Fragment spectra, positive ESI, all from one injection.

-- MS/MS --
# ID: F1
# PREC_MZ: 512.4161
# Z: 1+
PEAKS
85.102,22 <C6H13+>
87.045,3
89.060,100 <C4H9O2+>
97.102,4
99.117,4
117.091,5 <C6H13O2+>
133.086,66 <C6H13O3+>
169.195,4
177.112,21 <C8H17O4+>
257.247,7 <C16H33O2+>
283.175,3
301.274,5
327.201,15 <C14H31O8+>
495.390,16 <C26H55O8+ loss of NH3>
Call: [M+NH4]+ of C26H54O8; probably Dodecylheptaglycol, CCCCCCCCCCCCOCCOCCOCCOCCOCCOCCOCCO or a near isomer. Class: Organooxygen compounds. tR 10.8 min.
Possible structures for C26H54O8 [M+NH4]+ (probability): Dodecylheptaglycol, CCCCCCCCCCCCOCCOCCOCCOCCOCCOCCOCCO (0.70) | something else (0.30)

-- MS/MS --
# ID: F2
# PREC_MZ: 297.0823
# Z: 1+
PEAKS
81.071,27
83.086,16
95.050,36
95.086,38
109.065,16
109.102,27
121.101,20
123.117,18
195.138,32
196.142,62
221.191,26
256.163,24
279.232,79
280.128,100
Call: By mass alone: 95.086 C7H11+, 95.050 C6H7O+, 83.086 C6H11+, 81.071 C6H9+. tR 10.5 min.

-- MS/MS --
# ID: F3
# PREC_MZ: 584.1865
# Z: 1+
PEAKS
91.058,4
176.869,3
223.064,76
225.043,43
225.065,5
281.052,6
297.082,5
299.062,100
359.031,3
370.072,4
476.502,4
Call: Reads as siloxane background ion. tR 10.6 min.

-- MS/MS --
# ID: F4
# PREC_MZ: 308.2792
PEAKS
85.102,18 <C6H13+>
89.060,100
98.985,16
107.071,13 <C4H11O3+>
117.055,12 <C5H9O3+>
133.086,31
151.097,93 <C6H15O4+>
171.113,8
197.133,8
215.180,9
244.214,15
272.210,8
290.218,14
291.255,16 <C16H35O4+ loss of NH3>
Call: Tentatively 2-[2-(2-decoxyethoxy)ethoxy]ethanol, CCCCCCCCCCOCCOCCOCCO or a related isomer (C16H34O4, [M+NH4]+). Class: Organooxygen compounds. tR 10.4 min.
Possible structures for C16H34O4 [M+NH4]+ (probability): 2-[2-(2-decoxyethoxy)ethoxy]ethanol, CCCCCCCCCCOCCOCCOCCO (0.53) | 2-[2-[2-(8-methylnonoxy)ethoxy]ethoxy]ethanol, CC(C)CCCCCCCOCCOCCOCCO (0.11) | something else (0.36)

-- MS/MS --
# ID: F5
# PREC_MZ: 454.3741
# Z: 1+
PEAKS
83.086,2
85.102,21 <C6H13+>
87.045,2
89.060,100 <C4H9O2+>
97.101,4
107.071,3
117.091,2
133.086,59 <C6H13O3+>
177.112,16 <C8H17O4+>
195.123,3
239.149,6 <C10H23O6+>
243.232,10 <C15H31O2+>
283.175,20 <C12H27O7+>
437.347,20 <C23H49O7+ loss of NH3>
Call: Tentatively CCCCCCCCCCCOCCOCCOCCOCCOCCOCCO or a related isomer (C23H48O7, [M+NH4]+). Class: Organooxygen compounds. tR 10.6 min.
Possible structures for C23H48O7 [M+NH4]+ (probability): CCCCCCCCCCCOCCOCCOCCOCCOCCOCCO (0.66) | something else (0.34)

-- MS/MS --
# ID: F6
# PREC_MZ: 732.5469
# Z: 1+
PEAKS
85.102,16 <C6H13+>
87.045,14 <C4H7O2+>
89.060,100 <C4H9O2+>
97.102,3
99.117,3
105.070,21 <C8H9+>
117.091,11 <C6H13O2+>
133.086,54 <C6H13O3+>
177.112,18 <C8H17O4+>
257.248,4
283.176,3
301.274,3
715.518,4
732.547,3 <C36H78NO13+ (precursor)>
Call: Tentatively CCCCCCCCCCCCOCCOCCOCCOCCOCCOCCOCCOCCOCCOCCOCCOCCO or a related isomer (C36H74O13, [M+NH4]+). Class: Organooxygen compounds. tR 10.8 min.
Possible structures for C36H74O13 [M+NH4]+ (probability): CCCCCCCCCCCCOCCOCCOCCOCCOCCOCCOCCOCCOCCOCCOCCOCCO (0.54) | something else (0.46)

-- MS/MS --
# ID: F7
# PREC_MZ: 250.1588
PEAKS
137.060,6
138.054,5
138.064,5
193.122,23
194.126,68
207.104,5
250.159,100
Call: Best ion formula, uncertain: C18H20N+. This scan alone may not settle the call. tR 10.3 min.

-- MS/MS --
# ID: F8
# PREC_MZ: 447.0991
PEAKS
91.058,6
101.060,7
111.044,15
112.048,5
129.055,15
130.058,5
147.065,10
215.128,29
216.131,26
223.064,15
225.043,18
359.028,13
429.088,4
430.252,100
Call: Reads as siloxane background ion. This scan alone may not settle the call. tR 10.3 min.

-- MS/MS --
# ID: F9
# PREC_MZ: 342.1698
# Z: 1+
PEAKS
105.034,2
129.070,4
167.086,20 <C13H11+>
178.078,5
179.086,28 <C14H11+>
195.081,25 <C14H11O+>
205.065,16
207.117,10 <C16H15+>
223.075,77 <C15H11O2+>
233.060,100
251.070,67
251.107,51 <C17H15O2+ loss of C3H9NO2>
279.102,46 <C18H15O3+ loss of C2H9NO>
325.143,11
Call: Likely formula C20H20O4 ([M+NH4]+, ion C20H24NO4+). tR 10.3 min.
Possible structures for C20H20O4 [M+NH4]+ (probability): diethyl (E)-2,3-diphenylbut-2-enedioate, CCOC(=O)C(=C(C(=O)OCC)c1ccccc1)c1ccccc1 (0.50) | diethyl 9,10-dihydrophenanthrene-4,5-dicarboxylate, CCOC(=O)c1cccc2c1-c1c(cccc1C(=O)OCC)CC2 (0.03) | something else (0.47)

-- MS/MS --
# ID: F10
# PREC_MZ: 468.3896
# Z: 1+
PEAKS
85.102,20 <C6H13+>
87.045,3
89.060,100
97.102,4
99.117,3
107.071,3
111.117,2
117.091,3
130.086,3
133.086,46
177.112,12
257.248,6 <C16H33O2+>
283.175,11 <C12H27O7+>
451.363,14 <C24H51O7+ loss of NH3>
Call: Likely formula C24H50O7 ([M+NH4]+, ion C24H54NO7+). Class: Organooxygen compounds. tR 10.9 min.
Possible structures for C24H50O7 [M+NH4]+ (probability): Hexaethylene glycol monododecyl ether, CCCCCCCCCCCCOCCOCCOCCOCCOCCOCCO (0.38) | CCCCCCCCCCC(C)OCCOCCOCCOCCOCCOCCO (in silico) (0.05) | something else (0.57)

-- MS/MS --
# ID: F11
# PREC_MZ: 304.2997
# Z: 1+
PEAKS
91.055,58 <C7H7+>
212.237,32 <C14H30N+ loss of C7H8>
304.299,100 <C21H38N+ (precursor)>
Call: [M]+ of C21H38N: Benzododecinium, CCCCCCCCCCCC[N+](C)(C)Cc1ccccc1, or an isomer much like it. Class: Benzene and substituted derivatives. tR 10.2 min.
Possible structures for C21H38N [M]+ (probability): Benzododecinium, CCCCCCCCCCCC[N+](C)(C)Cc1ccccc1 (0.97) | something else (0.03)

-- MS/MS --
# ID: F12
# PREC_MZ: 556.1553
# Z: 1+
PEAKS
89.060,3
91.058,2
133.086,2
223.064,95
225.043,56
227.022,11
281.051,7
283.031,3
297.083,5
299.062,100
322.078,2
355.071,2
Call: Reads as siloxane background ion. tR 10.6 min.

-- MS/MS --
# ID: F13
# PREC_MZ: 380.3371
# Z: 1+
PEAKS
85.102,18 <C6H13+>
89.060,100
97.102,2
99.117,2
107.071,9 <C4H11O3+>
130.086,3
133.086,54
151.097,8 <C6H15O4+>
169.195,2
177.112,12
195.123,67 <C8H19O5+>
257.247,4
363.311,44 <C20H43O5+ loss of NH3>
380.332,3
Call: [M+NH4]+ of C20H42O5; probably 3,6,9,12-Tetraoxatetracosan-1-ol, CCCCCCCCCCCCOCCOCCOCCOCCO or a near isomer. Class: Organooxygen compounds. tR 10.8 min.
Possible structures for C20H42O5 [M+NH4]+ (probability): 3,6,9,12-Tetraoxatetracosan-1-ol, CCCCCCCCCCCCOCCOCCOCCOCCO (0.83) | 2-[2-[2-[2-(3-methylundecoxy)ethoxy]ethoxy]ethoxy]ethanol, CCCCCCCCC(C)CCOCCOCCOCCOCCO (0.06) | something else (0.11)

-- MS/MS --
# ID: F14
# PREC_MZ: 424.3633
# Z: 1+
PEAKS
85.102,17 <C6H13+>
89.060,100
97.102,3
99.117,3
107.071,3
111.117,2
133.086,64
151.097,5 <C6H15O4+>
169.195,3
177.112,12
195.123,4
239.149,35 <C10H23O6+>
257.248,4
407.337,26 <C22H47O6+ loss of NH3>
Call: [M+NH4]+ of C22H46O6; probably Laureth-5, CCCCCCCCCCCCOCCOCCOCCOCCOCCO or a near isomer. Class: Organooxygen compounds. tR 10.8 min.
Possible structures for C22H46O6 [M+NH4]+ (probability): Laureth-5, CCCCCCCCCCCCOCCOCCOCCOCCOCCO (0.82) | something else (0.18)

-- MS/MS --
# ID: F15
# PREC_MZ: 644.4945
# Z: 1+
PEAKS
85.102,17 <C6H13+>
87.045,8 <C4H7O2+>
89.060,100 <C4H9O2+>
105.070,29 <C8H9+>
117.091,7 <C6H13O2+>
121.065,5 <C8H9O+>
133.086,60 <C6H13O3+>
165.091,4
177.112,18 <C8H17O4+>
257.248,7 <C16H33O2+>
315.180,10 <C16H27O6+>
419.243,10
627.470,5 <C32H67O11+ loss of NH3>
644.494,4 <C32H70NO11+ (precursor)>
Call: Tentatively CCCCCCCCCCCCOCCOCCOCCOCCOCCOCCOCCOCCOCCOCCO or a related isomer (C32H66O11, [M+NH4]+). Class: Organooxygen compounds. tR 10.8 min.
Possible structures for C32H66O11 [M+NH4]+ (probability): CCCCCCCCCCCCOCCOCCOCCOCCOCCOCCOCCOCCOCCOCCO (0.63) | something else (0.37)

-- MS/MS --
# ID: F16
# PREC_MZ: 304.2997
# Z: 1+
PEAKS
91.055,44 <C7H7+>
212.237,26 <C14H30N+ loss of C7H8>
304.300,100 <C21H38N+ (precursor)>
Call: [M]+ of C21H38N: Benzododecinium, CCCCCCCCCCCC[N+](C)(C)Cc1ccccc1, or an isomer much like it. Class: Benzene and substituted derivatives. tR 10.4 min.
Possible structures for C21H38N [M]+ (probability): Benzododecinium, CCCCCCCCCCCC[N+](C)(C)Cc1ccccc1 (0.97) | something else (0.03)

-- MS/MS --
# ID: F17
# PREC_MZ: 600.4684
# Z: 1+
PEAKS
85.102,20 <C6H13+>
87.045,6 <C4H7O2+>
89.060,100 <C4H9O2+>
97.102,3
111.117,3
117.091,7 <C6H13O2+>
133.086,62 <C6H13O3+>
169.195,4
177.112,20 <C8H17O4+>
257.248,7 <C16H33O2+>
301.274,4
415.254,5 <C18H39O10+>
583.442,9 <C30H63O10+ loss of NH3>
600.469,3 <C30H66NO10+ (precursor)>
Call: Tentatively CCCCCCCCCCOCC(C)OCC(C)OCCOCCOCCOCCOCCOCCOCCO or a related isomer (C30H62O10, [M+NH4]+). Class: Organooxygen compounds. tR 10.8 min.
Possible structures for C30H62O10 [M+NH4]+ (probability): CCCCCCCCCCOCC(C)OCC(C)OCCOCCOCCOCCOCCOCCOCCO (0.50) | Polidocanol, CCCCCCCCCCCCOCCOCCOCCOCCOCCOCCOCCOCCOCCO (0.03) | something else (0.47)

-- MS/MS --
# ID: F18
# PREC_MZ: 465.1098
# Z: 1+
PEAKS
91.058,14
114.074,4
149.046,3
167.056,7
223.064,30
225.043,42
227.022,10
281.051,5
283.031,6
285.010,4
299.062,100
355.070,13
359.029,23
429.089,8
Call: Reads as siloxane background ion. tR 10.3 min.

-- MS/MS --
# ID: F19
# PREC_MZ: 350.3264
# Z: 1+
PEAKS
85.102,56 <C6H13+>
89.060,69
99.117,4 <C7H15+>
107.071,5 <C4H11O3+>
113.133,3
130.087,2
133.086,23
151.097,100 <C6H15O4+>
333.301,24 <C19H41O4+ loss of NH3>
Call: Tentatively 2-[2-(2-tridecoxyethoxy)ethoxy]ethanol, CCCCCCCCCCCCCOCCOCCOCCO or a related isomer (C19H40O4, [M+NH4]+). Class: Organooxygen compounds. tR 10.9 min.
Possible structures for C19H40O4 [M+NH4]+ (probability): 2-[2-(2-tridecoxyethoxy)ethoxy]ethanol, CCCCCCCCCCCCCOCCOCCOCCO (0.57) | something else (0.43)

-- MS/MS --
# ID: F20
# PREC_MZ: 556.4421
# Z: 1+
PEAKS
85.102,17 <C6H13+>
87.045,5 <C4H7O2+>
89.060,100 <C4H9O2+>
97.102,4 <C7H13+>
99.117,3
111.117,3
117.091,6 <C6H13O2+>
133.086,57 <C6H13O3+>
177.112,19 <C8H17O4+>
221.138,3
257.247,8 <C16H33O2+>
301.274,5 <C18H37O3+>
371.228,5 <C16H35O9+>
539.416,9 <C28H59O9+ loss of NH3>
Call: Tentatively Octaethylene glycol monododecyl ether, CCCCCCCCCCCCOCCOCCOCCOCCOCCOCCOCCOCCO or a related isomer (C28H58O9, [M+NH4]+). Class: Organooxygen compounds. tR 10.8 min.
Possible structures for C28H58O9 [M+NH4]+ (probability): Octaethylene glycol monododecyl ether, CCCCCCCCCCCCOCCOCCOCCOCCOCCOCCOCCOCCO (0.58) | something else (0.42)

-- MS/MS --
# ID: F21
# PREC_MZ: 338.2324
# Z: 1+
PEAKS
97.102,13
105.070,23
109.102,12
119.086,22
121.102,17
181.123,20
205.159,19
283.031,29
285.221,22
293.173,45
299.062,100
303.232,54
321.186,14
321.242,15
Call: Best ion formula, uncertain: C19H32NO4+. Another ion of the same compound would help confirm this. tR 10.5 min.

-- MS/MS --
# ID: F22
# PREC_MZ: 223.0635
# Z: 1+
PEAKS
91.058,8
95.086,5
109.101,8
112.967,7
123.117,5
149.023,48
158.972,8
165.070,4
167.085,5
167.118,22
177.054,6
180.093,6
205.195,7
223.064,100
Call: By mass alone: 95.086 C7H11+. tR 10.5 min.

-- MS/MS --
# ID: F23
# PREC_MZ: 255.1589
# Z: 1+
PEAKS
81.070,7 <C6H9+>
83.087,9 <C6H11+>
95.086,15 <C7H11+>
97.102,7 <C7H13+>
109.102,25 <C8H13+>
123.118,9 <C9H15+>
125.097,8 <C8H13O+>
139.076,12 <C8H11O2+>
149.132,18 <C11H17+>
151.149,9 <C11H19+>
167.144,9 <C11H19O+ loss of C3H4O3>
195.138,100 <C12H19O2+ loss of C2H4O2>
199.149,5
219.211,6
Call: Likely formula C14H22O4 ([M+H]+, ion C14H23O4+). tR 10.6 min.

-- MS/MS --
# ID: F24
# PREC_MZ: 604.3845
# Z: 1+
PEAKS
87.045,35 <C4H7O2+>
121.065,16 <C8H9O+>
163.075,12 <C10H11O2+>
177.128,100 <C12H17O+ (*Cc1cc(C)c(O)c(C(C)(C)C)c1)>
207.102,60 <C12H15O3+>
219.138,8 <C14H19O2+ (*C(=O)CCc1cc(C)c(O)c(C(C)(C)C)c1)>
263.164,66 <C16H23O3+ (*CCOC(=O)CCc1cc(C)c(O)c(C(C)(C)C)c1)>
475.233,3
Call: [M+NH4]+ of C34H50O8, probably Cc1cc(CCC(=O)OCCOCCOCCOC(=O)CCc2cc(C)c(O)c(C(C)(C)C)c2)cc(C(C)(C)C)c1O. Class: Benzene and substituted derivatives. tR 10.7 min.
Possible structures for C34H50O8 [M+NH4]+ (probability): Cc1cc(CCC(=O)OCCOCCOCCOC(=O)CCc2cc(C)c(O)c(C(C)(C)C)c2)cc(C(C)(C)C)c1O (0.85) | something else (0.15)

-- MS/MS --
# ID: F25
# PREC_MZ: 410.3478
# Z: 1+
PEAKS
81.071,4
83.086,4 <C6H11+>
85.102,28 <C6H13+>
89.060,100
95.086,4
97.102,5 <C7H13+>
121.101,5 <C9H13+>
133.086,53
151.097,4
177.113,8
195.124,7 <C8H19O5+>
239.149,19 <C10H23O6+>
375.325,4
393.321,23 <C21H45O6+ loss of NH3>
Call: Tentatively 2-[2-[2-[2-(2-undecoxyethoxy)ethoxy]ethoxy]ethoxy]ethanol, CCCCCCCCCCCOCCOCCOCCOCCOCCO or a related isomer (C21H44O6, [M+NH4]+). Class: Organooxygen compounds. tR 10.6 min.
Possible structures for C21H44O6 [M+NH4]+ (probability): 2-[2-[2-[2-(2-undecoxyethoxy)ethoxy]ethoxy]ethoxy]ethanol, CCCCCCCCCCCOCCOCCOCCOCCOCCO (0.65) | CC(C)CCCCCCCCOCCOCCOCCOCCOCCO (0.05) | something else (0.30)

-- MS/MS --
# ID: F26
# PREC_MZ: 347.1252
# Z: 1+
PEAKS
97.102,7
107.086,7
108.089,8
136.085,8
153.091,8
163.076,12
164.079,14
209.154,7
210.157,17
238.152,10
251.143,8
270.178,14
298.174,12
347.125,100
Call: Composition C20H20NaO4+; not identified further. Another ion of the same compound would help confirm this. tR 10.3 min.

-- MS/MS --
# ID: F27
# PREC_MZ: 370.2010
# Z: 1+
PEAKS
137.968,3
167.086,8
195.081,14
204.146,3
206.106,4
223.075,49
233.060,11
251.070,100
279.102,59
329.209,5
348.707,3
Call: Best ion formula, uncertain: C22H28NO4+. Some main peaks are unassigned, so the spectrum may be mixed. tR 10.2 min.

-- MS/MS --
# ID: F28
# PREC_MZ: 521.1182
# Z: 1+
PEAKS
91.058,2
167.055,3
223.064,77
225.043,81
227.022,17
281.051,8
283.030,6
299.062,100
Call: Reads as siloxane background ion. tR 10.6 min.

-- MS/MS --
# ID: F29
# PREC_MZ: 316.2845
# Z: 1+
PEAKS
81.071,3
88.076,48 <C4H10NO+>
95.086,5 <C7H11+>
106.087,100 <C4H12NO2+>
109.102,3
141.091,3
221.191,3
229.159,6
239.143,3
255.232,24 <C16H31O2+ loss of C2H7NO>
271.208,5
275.199,3
298.275,3
299.201,26
Call: [M+H]+ of C18H37NO3; probably N,N-bis(2-hydroxyethyl)tetradecanamide, CCCCCCCCCCCCCC(=O)N(CCO)CCO or a near isomer. Class: Fatty Acyls. tR 10.4 min.
Possible structures for C18H37NO3 [M+H]+ (probability): N,N-bis(2-hydroxyethyl)tetradecanamide, CCCCCCCCCCCCCC(=O)N(CCO)CCO (0.71) | something else (0.29)

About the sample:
Source given for the study: environmental samples
Mass spectrometer: Q Exactive
Material: seawater dissolved organic matter
Setting: surface seawater, pier
Method: acidic mobile phase
Dataset: 2D-DOM I
Keywords: DOM, Metabolomics, Non-targted Metabolomics
